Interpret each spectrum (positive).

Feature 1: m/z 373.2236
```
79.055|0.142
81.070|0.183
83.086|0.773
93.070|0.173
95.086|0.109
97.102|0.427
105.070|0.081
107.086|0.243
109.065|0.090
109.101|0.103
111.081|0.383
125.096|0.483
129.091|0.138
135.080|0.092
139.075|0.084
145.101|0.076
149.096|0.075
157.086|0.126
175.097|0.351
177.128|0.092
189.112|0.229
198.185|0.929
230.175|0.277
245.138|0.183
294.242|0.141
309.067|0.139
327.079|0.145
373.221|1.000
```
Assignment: By mass alone: 145.101 C11H13+, 135.080 C9H11O+, 129.091 C7H13O2+, 125.096 C8H13O+, 111.081 C7H11O+, 109.101 C8H13+, 109.065 C7H9O+, 107.086 C8H11+, 105.070 C8H9+, 97.102 C7H13+, 95.086 C7H11+, 93.070 C7H9+, 83.086 C6H11+, 81.070 C6H9+, 79.055 C6H7+. Ranked ion formulas (unconfirmed): C20H29N4O3+ (74% of fragment height). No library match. tR 3.6 min.

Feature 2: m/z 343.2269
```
81.070|0.616 = C6H9+
83.051|0.295
89.060|0.386
93.070|0.583 = C7H9+
95.050|0.305 = C6H7O+
95.086|0.641 = C7H11+
99.044|0.348 = C5H7O2+
105.070|0.496 = C8H9+
107.086|0.683 = C8H11+
109.065|0.391 = C7H9O+
109.101|0.864 = C8H13+
119.086|0.528 = C9H11+
121.101|0.350 = C9H13+
123.081|0.315 = C8H11O+
125.096|0.296 = C8H13O+
131.086|0.394 = C10H11+
133.101|0.538
135.080|0.312 = C9H11O+
137.060|0.312 = C8H9O2+
137.096|0.522 = C9H13O+
145.101|0.555 = C11H13+ (loss of C11H18O3)
147.117|0.360 = C11H15+ (loss of C11H16O3)
149.096|0.443 = C10H13O+ (loss of C12H18O2)
157.101|0.375 = C12H13+ (loss of C10H18O3)
159.119|0.361
181.050|0.347
200.164|1.000
325.216|0.283 = C22H29O2+ (loss of H2O)
```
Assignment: Tentative composition C22H31O3+. (p = 0.59). tR 3.6 min.

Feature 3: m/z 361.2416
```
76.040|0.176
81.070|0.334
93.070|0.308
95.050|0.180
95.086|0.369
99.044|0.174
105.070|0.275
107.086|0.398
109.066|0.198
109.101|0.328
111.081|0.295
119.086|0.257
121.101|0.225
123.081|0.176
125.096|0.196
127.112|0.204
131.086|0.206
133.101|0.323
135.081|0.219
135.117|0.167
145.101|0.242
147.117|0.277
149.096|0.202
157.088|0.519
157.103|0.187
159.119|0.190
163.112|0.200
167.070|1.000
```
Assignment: By mass alone: 149.096 C10H13O+, 147.117 C11H15+, 145.101 C11H13+, 135.117 C10H15+, 135.081 C9H11O+, 131.086 C10H11+, 127.112 C8H15O+, 125.096 C8H13O+, 123.081 C8H11O+, 121.101 C9H13+, 119.086 C9H11+, 111.081 C7H11O+, 109.101 C8H13+, 107.086 C8H11+, 105.070 C8H9+, 99.044 C5H7O2+, 95.086 C7H11+, 95.050 C6H7O+, 93.070 C7H9+, 81.070 C6H9+, 76.040 C2H6NO2+. No formula scored well. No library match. tR 3.7 min.

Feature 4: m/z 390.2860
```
76.040|0.322 = C2H6NO2+
81.070|0.227 = C6H9+
83.086|0.074 = C6H11+
93.070|0.093 = C7H9+
95.086|0.217 = C7H11+
97.101|0.053 = C7H13+
107.086|0.106 = C8H11+
109.101|0.148 = C8H13+
111.081|0.053 = C7H11O+
121.101|0.105 = C9H13+
123.117|0.089 = C9H15+
125.096|0.069 = C8H13O+
133.101|0.052
135.117|0.067 = C10H15+
145.101|0.057 = C11H13+
147.117|0.050 = C11H15+
149.023|1.000 = C8H5O3+
149.132|0.050 = C11H17+
167.034|0.115 = C8H7O4+
175.096|0.057 = C8H15O4+
243.211|0.063 = C18H27+ (loss of C2H13NO6)
261.221|0.155 = C18H29O+ (loss of C2H11NO5)
279.232|0.311 = C18H31O2+ (loss of C2H9NO4)
280.235|0.074
308.258|0.079 = C19H34NO2+ (loss of CH6O4)
336.253|0.132 = C20H34NO3+ (loss of 3 H2O)
354.263|0.224 = C20H36NO4+ (loss of 2 H2O)
355.267|0.061
```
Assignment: Likely formula C20H39NO6 ([M+H]+, ion C20H40NO6+). This scan alone may not settle the call. (p = 0.85). tR 3.5 min.
Candidates for C20H39NO6 [M+H]+, with the chance of each: O=C(O)CNC(=O)CCCCCCCC(O)C(O)CCCCCCCCO (in silico): 0.10 | not listed: 0.90

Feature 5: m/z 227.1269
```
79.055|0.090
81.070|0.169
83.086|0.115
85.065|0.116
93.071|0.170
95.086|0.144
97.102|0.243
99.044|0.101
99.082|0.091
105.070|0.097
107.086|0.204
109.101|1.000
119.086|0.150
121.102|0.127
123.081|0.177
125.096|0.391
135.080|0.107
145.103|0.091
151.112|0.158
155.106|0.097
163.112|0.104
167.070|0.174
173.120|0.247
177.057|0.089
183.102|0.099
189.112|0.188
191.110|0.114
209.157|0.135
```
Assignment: Precursor loses CH2O2 + H2O to 163.112, C5H8O4 to 95.086, C6H10O4 to 81.070. By mass alone: 151.112 C10H15O+, 135.080 C9H11O+, 125.096 C8H13O+, 123.081 C8H11O+, 121.102 C9H13+, 119.086 C9H11+, 109.101 C8H13+, 107.086 C8H11+, 105.070 C8H9+, 99.044 C5H7O2+, 97.102 C7H13+, 95.086 C7H11+, 85.065 C5H9O+, 83.086 C6H11+, 81.070 C6H9+, 79.055 C6H7+. Ranked ion formulas (unconfirmed): C12H19O4+ (81% of fragment height). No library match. tR 3.6 min.

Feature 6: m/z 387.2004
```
79.055|0.171 = C6H7+
81.070|0.244 = C6H9+
83.086|0.162 = C6H11+
93.071|0.214
95.050|0.159 = C6H7O+
95.086|0.204 = C7H11+
97.065|0.188 = C6H9O+
97.102|0.273 = C7H13+
105.070|0.145 = C8H9+
107.086|0.279 = C8H11+
109.065|0.156 = C7H9O+
109.101|0.233 = C8H13+
111.081|0.150 = C7H11O+
119.086|0.165 = C9H11+
121.101|0.151 = C9H13+
125.096|0.461 = C8H13O+
135.080|0.156 = C9H11O+
137.060|0.245 = C8H9O2+
143.070|0.445 = C7H11O3+
147.117|0.150 = C11H15+
149.096|0.161 = C10H13O+
167.070|0.263 = C9H11O3+
189.112|0.256 = C9H17O4+ (loss of C10H14O4)
227.131|0.190
266.248|0.314
277.216|0.137
284.258|1.000
285.262|0.213
```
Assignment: Tentative composition C19H31O8+. This scan alone may not settle the call. (p = 0.77). tR 3.6 min.

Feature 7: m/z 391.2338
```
79.055|0.065 = C6H7+
81.070|0.092 = C6H9+
83.086|0.345 = C6H11+
87.045|0.079 = C4H7O2+
93.070|0.098 = C7H9+
95.086|0.086 = C7H11+
97.102|0.191 = C7H13+
107.086|0.118 = C8H11+
111.081|0.210 = C7H11O+
125.096|0.319 = C8H13O+
129.091|0.099 = C7H13O2+
139.075|0.063 = C8H11O2+
149.023|1.000 = C8H5O3+
150.027|0.095
157.086|0.091 = C8H13O3+
167.034|0.092 = C8H7O4+
175.097|0.265 = C8H15O4+
189.112|0.174 = C9H17O4+
203.127|0.112 = C10H19O4+ (loss of C9H16O4)
213.111|0.119
217.143|0.139 = C11H21O4+ (loss of C8H14O4)
227.127|0.129 = C12H19O4+ (loss of C7H16O4)
231.122|0.158 = C11H19O5+ (loss of C8H16O3)
245.138|0.236 = C12H21O5+ (loss of C7H14O3)
271.190|0.154 = C15H27O4+ (loss of C4H8O4)
355.213|0.118 = C19H31O6+ (loss of 2 H2O)
373.222|0.339 = C19H33O7+ (loss of H2O)
374.227|0.095
```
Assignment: Tentative composition C19H35O8+. tR 3.6 min.

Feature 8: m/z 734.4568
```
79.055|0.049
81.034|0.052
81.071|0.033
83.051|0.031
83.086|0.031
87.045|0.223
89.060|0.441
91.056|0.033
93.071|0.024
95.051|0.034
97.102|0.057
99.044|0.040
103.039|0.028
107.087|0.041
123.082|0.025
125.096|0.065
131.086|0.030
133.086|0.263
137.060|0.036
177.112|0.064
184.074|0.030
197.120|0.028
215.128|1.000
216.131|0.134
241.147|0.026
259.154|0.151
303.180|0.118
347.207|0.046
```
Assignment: By mass alone: 125.096 C8H13O+, 97.102 C7H13+, 89.060 C4H9O2+, 87.045 C4H7O2+, 81.034 C5H5O+. No formula scored well. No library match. tR 3.6 min.

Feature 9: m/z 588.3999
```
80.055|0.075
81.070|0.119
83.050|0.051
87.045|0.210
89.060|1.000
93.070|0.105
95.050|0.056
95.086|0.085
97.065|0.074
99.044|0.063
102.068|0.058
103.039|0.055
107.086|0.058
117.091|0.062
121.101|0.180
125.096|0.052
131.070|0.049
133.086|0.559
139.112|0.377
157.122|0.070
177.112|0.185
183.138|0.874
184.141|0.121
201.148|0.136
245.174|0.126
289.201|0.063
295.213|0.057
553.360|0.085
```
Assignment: By mass alone: 139.112 C9H15O+, 125.096 C8H13O+, 121.101 C9H13+, 117.091 C6H13O2+, 107.086 C8H11+, 103.039 C4H7O3+, 99.044 C5H7O2+, 97.065 C6H9O+, 95.086 C7H11+, 95.050 C6H7O+, 93.070 C7H9+, 89.060 C4H9O2+, 87.045 C4H7O2+, 83.050 C5H7O+, 81.070 C6H9+. Ranked ion formulas (unconfirmed): C29H60NNaO7P+ (89% of fragment height). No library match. tR 3.6 min.

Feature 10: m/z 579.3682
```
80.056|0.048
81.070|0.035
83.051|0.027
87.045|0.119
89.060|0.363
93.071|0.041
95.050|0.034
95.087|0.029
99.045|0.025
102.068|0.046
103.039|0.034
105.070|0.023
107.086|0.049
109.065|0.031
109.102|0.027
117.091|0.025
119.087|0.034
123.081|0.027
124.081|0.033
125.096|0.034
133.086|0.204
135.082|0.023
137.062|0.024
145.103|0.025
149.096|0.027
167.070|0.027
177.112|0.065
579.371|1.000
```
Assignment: By mass alone: 125.096 C8H13O+, 123.081 C8H11O+, 117.091 C6H13O2+, 109.102 C8H13+, 109.065 C7H9O+, 107.086 C8H11+, 105.070 C8H9+, 103.039 C4H7O3+, 99.045 C5H7O2+, 95.050 C6H7O+, 89.060 C4H9O2+, 87.045 C4H7O2+, 81.070 C6H9+. No formula scored well. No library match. tR 3.6 min.

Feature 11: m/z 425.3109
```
99.081|0.068 = C6H11O+
101.097|0.034
115.076|0.132 = C6H11O2+
117.091|1.000 = C6H13O2+
118.095|0.070
157.122|0.030
175.133|0.295 = C9H19O3+
176.136|0.036
233.175|0.075 = C12H25O4+ (loss of C9H20O4)
```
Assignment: [M+H]+ of C21H44O8; best candidate, uncertain: PPG (7), CC(O)COC(C)COC(C)COC(C)COC(C)COC(C)COC(C)CO. Class: Organooxygen compounds. (p = 0.69). tR 3.6 min.
Candidates for C21H44O8 [M+H]+, with the chance of each: PPG (7), CC(O)COC(C)COC(C)COC(C)COC(C)COC(C)COC(C)CO: 0.69 | CC(O)COCC(C)OCC(C)OCC(C)OCC(C)OCC(C)OCC(C)O: 0.07 | OCCCOCCCOCCCOCCCOCCCOCCCOCCCO: 0.06 | not listed: 0.18

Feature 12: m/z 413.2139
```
81.071|0.103 = C6H9+
83.050|0.065 = C5H7O+
89.060|0.163 = C4H9O2+
93.070|0.107 = C7H9+
95.050|0.088 = C6H7O+
95.087|0.105
97.102|0.068 = C7H13+
99.045|0.092 = C5H7O2+
105.070|0.071 = C8H9+
107.086|0.150 = C8H11+
109.066|0.074
109.102|0.096 = C8H13+
111.081|0.073 = C7H11O+
119.086|0.094 = C9H11+
121.103|0.064
123.044|0.062 = C7H7O2+
123.081|0.077 = C8H11O+
125.098|0.160
133.086|0.084
133.101|0.072
135.081|0.094 = C9H11O+
145.101|0.069 = C11H13+
149.098|0.073
153.091|0.060 = C9H13O2+
197.078|0.069 = C8H14NaO4+
209.120|0.067
211.094|0.077 = C9H16NaO4+
413.215|1.000 = C19H34NaO8+ (precursor)
```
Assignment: Likely formula C19H34O8 ([M+Na]+, ion C19H34NaO8+). Another ion of the same compound would help confirm this. (p = 0.86). tR 3.6 min.

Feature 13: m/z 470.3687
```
81.070|0.033
89.060|0.056 = C4H9O2+
93.070|0.027
99.081|0.050 = C6H11O+
101.096|0.039
105.070|0.028
107.086|0.034
109.102|0.031
115.076|0.128 = C6H11O2+
117.091|1.000 = C6H13O2+
118.094|0.076
119.086|0.031
133.065|0.025
133.086|0.031
133.101|0.027
137.060|0.031
147.117|0.036
175.133|0.550 = C9H19O3+
176.136|0.062
233.175|0.203 = C12H25O4+
234.178|0.029
291.216|0.047
309.148|0.160
310.152|0.031
425.310|0.174 = C21H45O8+ (loss of C2H7N)
426.314|0.051
447.347|0.039
470.372|0.025 = C23H52NO8+ (precursor)
```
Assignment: Likely formula C23H48O8 ([M+NH4]+, ion C23H52NO8+). (p = 0.78). tR 3.6 min.
Candidates for C23H48O8 [M+NH4]+, with the chance of each: CCOCC(C)OCC(C)OCC(C)OCC(C)OCC(C)OCC(C)OCC(C)O: 0.37 | CCOC(C)COC(C)COC(C)COC(C)COC(C)COC(C)COC(C)CO: 0.09 | not listed: 0.54

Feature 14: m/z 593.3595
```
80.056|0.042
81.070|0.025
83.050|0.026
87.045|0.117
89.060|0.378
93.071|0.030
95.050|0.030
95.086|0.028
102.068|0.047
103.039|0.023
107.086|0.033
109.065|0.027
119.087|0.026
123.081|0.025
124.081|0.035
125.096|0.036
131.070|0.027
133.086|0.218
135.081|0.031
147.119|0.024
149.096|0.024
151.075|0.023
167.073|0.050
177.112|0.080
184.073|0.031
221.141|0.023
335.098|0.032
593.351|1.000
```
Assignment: By mass alone: 149.096 C10H13O+, 135.081 C9H11O+, 131.070 C6H11O3+, 125.096 C8H13O+, 123.081 C8H11O+, 109.065 C7H9O+, 107.086 C8H11+, 103.039 C4H7O3+, 95.086 C7H11+, 95.050 C6H7O+, 93.071 C7H9+, 89.060 C4H9O2+, 87.045 C4H7O2+, 83.050 C5H7O+, 81.070 C6H9+. No formula scored well. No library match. tR 3.6 min.

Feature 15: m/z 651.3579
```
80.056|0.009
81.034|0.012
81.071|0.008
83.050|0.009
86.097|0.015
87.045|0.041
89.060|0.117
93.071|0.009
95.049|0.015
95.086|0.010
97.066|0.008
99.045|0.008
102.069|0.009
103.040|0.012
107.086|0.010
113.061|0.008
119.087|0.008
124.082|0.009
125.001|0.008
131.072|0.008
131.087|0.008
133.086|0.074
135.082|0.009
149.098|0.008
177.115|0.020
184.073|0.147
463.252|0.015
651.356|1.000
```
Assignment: By mass alone: 107.086 C8H11+, 103.040 C4H7O3+, 95.086 C7H11+, 95.049 C6H7O+, 89.060 C4H9O2+, 87.045 C4H7O2+, 86.097 C5H12N+, 81.034 C5H5O+. No formula scored well. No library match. tR 3.5 min.

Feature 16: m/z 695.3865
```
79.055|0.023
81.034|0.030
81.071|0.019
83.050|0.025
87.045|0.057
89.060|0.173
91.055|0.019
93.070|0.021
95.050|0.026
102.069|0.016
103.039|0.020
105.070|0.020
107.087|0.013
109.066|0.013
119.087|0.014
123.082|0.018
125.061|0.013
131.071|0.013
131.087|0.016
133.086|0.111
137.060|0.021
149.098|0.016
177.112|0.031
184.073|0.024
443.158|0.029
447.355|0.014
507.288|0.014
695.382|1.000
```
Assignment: By mass alone: 105.070 C8H9+, 103.039 C4H7O3+, 95.050 C6H7O+, 93.070 C7H9+, 89.060 C4H9O2+, 87.045 C4H7O2+, 83.050 C5H7O+, 81.034 C5H5O+, 79.055 C6H7+. No formula scored well. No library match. tR 3.6 min.

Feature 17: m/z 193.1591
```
79.055|0.033
81.070|0.073 = C6H9+ (loss of C7H12O)
89.060|0.027
91.055|0.038
93.070|0.191 = C7H9+ (loss of C6H12O)
95.086|0.065 = C7H11+ (loss of C6H10O)
105.070|0.121 = C8H9+ (loss of C5H12O)
107.086|0.239 = C8H11+ (loss of C5H10O)
109.065|0.036
109.101|0.028
119.086|0.197 = C9H11+ (loss of C4H10O)
121.101|0.036
123.081|0.039
123.117|0.045 = C9H15+ (loss of C4H6O)
133.065|0.058
133.101|0.356
134.105|0.047
135.044|0.049
135.081|0.056 = C9H11O+ (loss of C4H10)
135.117|1.000 = C10H15+ (loss of C3H6O)
136.120|0.130
137.096|0.061 = C9H13O+ (loss of C4H8)
147.117|0.070 = C11H15+ (loss of C2H6O)
161.060|0.106
175.113|0.024
175.148|0.402 = C13H19+ (loss of H2O)
176.151|0.070
193.159|0.213 = C13H21O+ (precursor)
```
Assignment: Likely formula C13H20O ([M+H]+, ion C13H21O+). (p = 0.80). tR 3.6 min.
Candidates for C13H20O [M+H]+, with the chance of each: Ionone, CC(=O)C=CC1C(C)=CCCC1(C)C: 0.10 | 1-(3-methyl-6-prop-1-en-2-ylcyclohex-2-en-1-yl)propan-2-one, C=C(C)C1CCC(C)=CC1CC(C)=O: 0.05 | pseudoionone, CC(=O)C=CC=C(C)CCC=C(C)C: 0.04 | not listed: 0.81

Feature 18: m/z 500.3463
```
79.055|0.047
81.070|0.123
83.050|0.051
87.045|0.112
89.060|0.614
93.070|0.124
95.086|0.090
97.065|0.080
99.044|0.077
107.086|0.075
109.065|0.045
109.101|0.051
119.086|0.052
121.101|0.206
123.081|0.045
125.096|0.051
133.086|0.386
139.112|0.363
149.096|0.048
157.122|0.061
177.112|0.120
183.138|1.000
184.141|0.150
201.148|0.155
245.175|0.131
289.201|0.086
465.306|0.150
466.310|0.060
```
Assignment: By mass alone: 125.096 C8H13O+, 121.101 C9H13+, 119.086 C9H11+, 109.101 C8H13+, 107.086 C8H11+, 99.044 C5H7O2+, 97.065 C6H9O+, 95.086 C7H11+, 93.070 C7H9+, 89.060 C4H9O2+, 87.045 C4H7O2+, 83.050 C5H7O+, 81.070 C6H9+. No formula scored well. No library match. tR 3.6 min.

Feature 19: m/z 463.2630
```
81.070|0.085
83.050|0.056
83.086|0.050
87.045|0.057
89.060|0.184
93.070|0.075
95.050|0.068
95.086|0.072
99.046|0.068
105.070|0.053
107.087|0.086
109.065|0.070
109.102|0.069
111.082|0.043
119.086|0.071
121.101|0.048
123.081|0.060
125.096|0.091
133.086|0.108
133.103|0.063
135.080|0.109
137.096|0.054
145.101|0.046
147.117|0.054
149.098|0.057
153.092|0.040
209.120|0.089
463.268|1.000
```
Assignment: By mass alone: 153.092 C9H13O2+, 147.117 C11H15+, 145.101 C11H13+, 137.096 C9H13O+, 135.080 C9H11O+, 125.096 C8H13O+, 123.081 C8H11O+, 121.101 C9H13+, 119.086 C9H11+, 109.102 C8H13+, 109.065 C7H9O+, 105.070 C8H9+, 95.086 C7H11+, 95.050 C6H7O+, 93.070 C7H9+, 89.060 C4H9O2+, 87.045 C4H7O2+, 83.086 C6H11+, 83.050 C5H7O+, 81.070 C6H9+. No formula scored well. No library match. tR 3.6 min.

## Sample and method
Listed for the study as a whole: Homo sapiens, environmental samples
Acquired on: Orbitrap (Q-Exactive)
Preparation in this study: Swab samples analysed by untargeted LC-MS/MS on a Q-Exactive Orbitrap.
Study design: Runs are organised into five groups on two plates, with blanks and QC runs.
Sample metadata: material: swab
MassIVE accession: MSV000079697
